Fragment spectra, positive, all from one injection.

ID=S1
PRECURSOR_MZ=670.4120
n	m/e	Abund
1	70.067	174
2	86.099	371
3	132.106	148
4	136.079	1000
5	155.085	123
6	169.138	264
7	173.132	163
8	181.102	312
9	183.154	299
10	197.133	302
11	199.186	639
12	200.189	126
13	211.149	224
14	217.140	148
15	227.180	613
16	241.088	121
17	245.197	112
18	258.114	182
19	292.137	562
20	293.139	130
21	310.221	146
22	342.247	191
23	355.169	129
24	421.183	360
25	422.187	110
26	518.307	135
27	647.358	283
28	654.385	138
Tentative composition C34H57N5NaO7+. This ion alone may not settle the call. tR 4.6 min.

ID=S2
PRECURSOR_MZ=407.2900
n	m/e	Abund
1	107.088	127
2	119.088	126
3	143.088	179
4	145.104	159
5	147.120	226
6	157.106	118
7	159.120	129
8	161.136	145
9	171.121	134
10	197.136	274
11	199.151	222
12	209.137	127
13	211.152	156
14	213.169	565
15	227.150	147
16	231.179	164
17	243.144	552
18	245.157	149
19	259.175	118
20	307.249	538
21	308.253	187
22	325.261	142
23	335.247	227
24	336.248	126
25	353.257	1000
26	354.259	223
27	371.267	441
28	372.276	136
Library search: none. No confident formula. Precursor loses 2 H2O to 371.267, 3 H2O to 353.257. tR 4.9 min.

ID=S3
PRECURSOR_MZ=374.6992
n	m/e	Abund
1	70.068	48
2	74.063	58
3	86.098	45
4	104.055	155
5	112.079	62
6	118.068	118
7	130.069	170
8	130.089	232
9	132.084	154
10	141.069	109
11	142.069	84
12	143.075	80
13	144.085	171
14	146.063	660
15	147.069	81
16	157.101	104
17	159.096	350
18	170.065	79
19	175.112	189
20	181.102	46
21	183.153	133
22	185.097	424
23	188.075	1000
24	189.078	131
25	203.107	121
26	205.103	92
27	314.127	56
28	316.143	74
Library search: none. No confident formula. By mass alone: 157.101 C12H13+, 141.069 C11H9+. tR 3.9 min.

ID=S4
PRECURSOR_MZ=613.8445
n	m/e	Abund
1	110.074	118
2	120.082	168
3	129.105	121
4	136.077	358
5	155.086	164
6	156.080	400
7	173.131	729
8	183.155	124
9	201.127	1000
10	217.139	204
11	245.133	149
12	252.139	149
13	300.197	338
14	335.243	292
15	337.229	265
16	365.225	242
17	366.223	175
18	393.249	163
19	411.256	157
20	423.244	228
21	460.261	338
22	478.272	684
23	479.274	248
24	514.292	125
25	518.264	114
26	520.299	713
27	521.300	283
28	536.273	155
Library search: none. No confident formula. By mass alone: 173.131 C13H17+, 156.080 C11H10N+. tR 3.8 min.

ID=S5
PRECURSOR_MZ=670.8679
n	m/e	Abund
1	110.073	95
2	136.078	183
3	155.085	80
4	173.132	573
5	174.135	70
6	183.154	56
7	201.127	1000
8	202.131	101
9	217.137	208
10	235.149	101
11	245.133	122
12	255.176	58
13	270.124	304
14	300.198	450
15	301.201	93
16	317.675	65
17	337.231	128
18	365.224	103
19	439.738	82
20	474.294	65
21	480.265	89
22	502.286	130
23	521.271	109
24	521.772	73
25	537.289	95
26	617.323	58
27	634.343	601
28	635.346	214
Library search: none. No confident formula. By mass alone: 173.132 C13H17+, 155.085 C12H11+. tR 3.8 min.

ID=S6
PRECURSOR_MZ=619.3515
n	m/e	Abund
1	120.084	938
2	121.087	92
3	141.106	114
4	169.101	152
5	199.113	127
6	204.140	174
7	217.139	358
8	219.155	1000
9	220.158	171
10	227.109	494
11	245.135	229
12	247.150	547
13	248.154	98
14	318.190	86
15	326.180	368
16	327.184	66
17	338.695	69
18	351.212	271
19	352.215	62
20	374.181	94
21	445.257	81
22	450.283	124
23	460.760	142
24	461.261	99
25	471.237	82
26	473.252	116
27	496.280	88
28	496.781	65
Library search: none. No confident formula. By mass alone: 169.101 C13H13+. tR 4.1 min.

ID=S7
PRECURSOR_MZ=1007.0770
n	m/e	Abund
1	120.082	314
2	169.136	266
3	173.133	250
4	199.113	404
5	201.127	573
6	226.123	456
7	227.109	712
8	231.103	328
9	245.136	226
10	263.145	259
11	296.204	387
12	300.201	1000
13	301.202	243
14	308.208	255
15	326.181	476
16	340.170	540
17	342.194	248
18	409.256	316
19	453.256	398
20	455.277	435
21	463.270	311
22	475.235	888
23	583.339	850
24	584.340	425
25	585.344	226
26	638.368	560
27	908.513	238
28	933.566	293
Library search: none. No confident formula. By mass alone: 173.133 C13H17+. tR 5.0 min.

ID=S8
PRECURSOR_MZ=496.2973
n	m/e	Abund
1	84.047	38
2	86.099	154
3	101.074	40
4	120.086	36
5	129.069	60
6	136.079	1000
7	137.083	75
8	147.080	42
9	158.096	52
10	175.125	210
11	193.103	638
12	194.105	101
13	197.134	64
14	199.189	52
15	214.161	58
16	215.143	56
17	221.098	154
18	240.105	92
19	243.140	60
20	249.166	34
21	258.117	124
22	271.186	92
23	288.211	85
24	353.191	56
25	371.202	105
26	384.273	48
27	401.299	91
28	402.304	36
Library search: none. No confident formula. By mass alone: 158.096 C11H12N+, 129.069 C10H9+. tR 3.7 min.

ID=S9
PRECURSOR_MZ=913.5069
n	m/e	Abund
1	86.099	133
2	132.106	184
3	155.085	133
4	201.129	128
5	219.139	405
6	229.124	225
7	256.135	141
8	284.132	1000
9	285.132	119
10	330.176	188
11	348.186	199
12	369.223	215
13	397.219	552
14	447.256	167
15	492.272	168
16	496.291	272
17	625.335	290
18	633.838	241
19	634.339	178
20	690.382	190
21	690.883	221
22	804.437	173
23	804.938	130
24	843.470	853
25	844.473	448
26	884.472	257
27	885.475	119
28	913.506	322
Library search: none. No confident formula. By mass alone: 155.085 C12H11+. tR 4.1 min.

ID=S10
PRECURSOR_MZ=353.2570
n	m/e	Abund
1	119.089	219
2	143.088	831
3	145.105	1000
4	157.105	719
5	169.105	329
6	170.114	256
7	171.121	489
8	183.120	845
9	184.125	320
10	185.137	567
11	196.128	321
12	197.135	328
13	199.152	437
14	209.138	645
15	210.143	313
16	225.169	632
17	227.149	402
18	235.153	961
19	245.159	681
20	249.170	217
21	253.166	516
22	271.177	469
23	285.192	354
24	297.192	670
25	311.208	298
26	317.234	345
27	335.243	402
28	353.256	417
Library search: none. No confident formula. Precursor loses H2O to 335.243, 2 H2O to 317.234, C4H8 to 297.192, C5H8 to 285.192. tR 4.9 min.

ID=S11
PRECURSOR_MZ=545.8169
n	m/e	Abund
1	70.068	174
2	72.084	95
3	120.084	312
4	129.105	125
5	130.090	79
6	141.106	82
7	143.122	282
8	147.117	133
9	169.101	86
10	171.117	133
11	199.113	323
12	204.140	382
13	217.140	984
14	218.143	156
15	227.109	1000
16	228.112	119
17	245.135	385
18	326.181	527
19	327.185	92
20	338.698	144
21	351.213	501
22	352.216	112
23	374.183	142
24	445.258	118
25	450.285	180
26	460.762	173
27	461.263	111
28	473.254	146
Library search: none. No confident formula. By mass alone: 171.117 C13H15+, 169.101 C13H13+, 147.117 C11H15+. tR 3.7 min.

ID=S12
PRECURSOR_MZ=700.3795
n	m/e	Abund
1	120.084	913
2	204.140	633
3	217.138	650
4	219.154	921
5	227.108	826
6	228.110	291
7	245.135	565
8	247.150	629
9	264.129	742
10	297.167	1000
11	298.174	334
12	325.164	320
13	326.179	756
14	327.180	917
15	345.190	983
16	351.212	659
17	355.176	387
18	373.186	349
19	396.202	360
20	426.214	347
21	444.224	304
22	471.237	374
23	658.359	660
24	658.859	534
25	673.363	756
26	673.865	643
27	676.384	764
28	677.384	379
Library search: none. No confident formula. Precursor loses HCN to 673.363. tR 4.0 min.

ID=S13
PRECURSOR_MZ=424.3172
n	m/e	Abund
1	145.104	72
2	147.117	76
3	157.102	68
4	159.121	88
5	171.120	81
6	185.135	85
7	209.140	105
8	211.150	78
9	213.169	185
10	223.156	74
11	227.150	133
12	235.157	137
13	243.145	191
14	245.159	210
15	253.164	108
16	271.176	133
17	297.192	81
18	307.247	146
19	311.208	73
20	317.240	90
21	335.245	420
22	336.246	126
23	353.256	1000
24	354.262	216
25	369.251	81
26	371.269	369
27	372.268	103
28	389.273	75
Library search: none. Tentative formulas, best first: C23H42N3O4+, score 0.21. tR 4.9 min.

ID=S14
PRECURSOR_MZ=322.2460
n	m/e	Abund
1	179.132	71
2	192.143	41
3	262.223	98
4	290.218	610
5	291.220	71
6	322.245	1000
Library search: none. No confident formula. Precursor loses CH4O to 290.218, C2H4O2 to 262.223. tR 4.8 min.

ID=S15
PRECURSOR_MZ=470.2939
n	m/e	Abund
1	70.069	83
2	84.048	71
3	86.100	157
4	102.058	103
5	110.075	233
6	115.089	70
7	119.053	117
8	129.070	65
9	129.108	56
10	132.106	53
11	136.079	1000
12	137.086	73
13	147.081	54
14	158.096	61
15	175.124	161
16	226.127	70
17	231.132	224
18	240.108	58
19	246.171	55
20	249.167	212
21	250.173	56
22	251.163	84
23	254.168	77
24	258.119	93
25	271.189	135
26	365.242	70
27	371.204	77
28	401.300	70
Tentative composition C22H40N5O6+. A better scan would help confirm this. Much of the strong signal is not assigned to this ion. tR 3.5 min.

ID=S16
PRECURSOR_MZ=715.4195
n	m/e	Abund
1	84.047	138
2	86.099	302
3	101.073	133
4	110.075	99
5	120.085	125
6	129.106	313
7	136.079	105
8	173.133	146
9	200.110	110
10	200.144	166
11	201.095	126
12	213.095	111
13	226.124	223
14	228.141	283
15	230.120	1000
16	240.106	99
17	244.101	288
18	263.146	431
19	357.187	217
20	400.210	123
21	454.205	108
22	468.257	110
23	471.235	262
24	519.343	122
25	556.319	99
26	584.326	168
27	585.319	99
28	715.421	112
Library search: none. No confident formula. By mass alone: 173.133 C13H17+. tR 3.4 min.

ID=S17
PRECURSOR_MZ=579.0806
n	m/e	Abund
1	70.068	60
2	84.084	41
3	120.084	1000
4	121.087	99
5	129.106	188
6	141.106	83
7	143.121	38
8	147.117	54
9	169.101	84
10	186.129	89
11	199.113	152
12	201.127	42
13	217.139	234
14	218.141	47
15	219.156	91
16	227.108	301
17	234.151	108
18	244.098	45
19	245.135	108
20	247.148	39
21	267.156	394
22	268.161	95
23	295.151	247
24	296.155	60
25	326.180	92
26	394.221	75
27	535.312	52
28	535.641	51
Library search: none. No confident formula. By mass alone: 169.101 C13H13+, 147.117 C11H15+. tR 4.1 min.

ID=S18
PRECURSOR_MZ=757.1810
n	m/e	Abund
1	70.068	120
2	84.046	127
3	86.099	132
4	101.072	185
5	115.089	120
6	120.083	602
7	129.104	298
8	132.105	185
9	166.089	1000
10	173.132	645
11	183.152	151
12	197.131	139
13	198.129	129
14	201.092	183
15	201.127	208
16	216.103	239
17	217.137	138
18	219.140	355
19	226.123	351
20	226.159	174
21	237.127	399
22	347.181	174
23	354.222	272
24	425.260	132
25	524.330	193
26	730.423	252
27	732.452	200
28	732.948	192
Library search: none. No confident formula. By mass alone: 173.132 C13H17+. tR 3.8 min.

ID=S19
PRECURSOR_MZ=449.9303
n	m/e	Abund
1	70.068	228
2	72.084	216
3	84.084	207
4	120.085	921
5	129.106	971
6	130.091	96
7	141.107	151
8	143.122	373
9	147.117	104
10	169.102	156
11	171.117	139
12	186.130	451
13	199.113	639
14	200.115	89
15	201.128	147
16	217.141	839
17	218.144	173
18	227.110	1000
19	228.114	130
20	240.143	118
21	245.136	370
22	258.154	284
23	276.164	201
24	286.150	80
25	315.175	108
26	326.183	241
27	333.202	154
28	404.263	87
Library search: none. No confident formula. By mass alone: 171.117 C13H15+, 147.117 C11H15+. tR 3.5 min.

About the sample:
Sample origin: Mus musculus
Mass spectrometer: impact
Sample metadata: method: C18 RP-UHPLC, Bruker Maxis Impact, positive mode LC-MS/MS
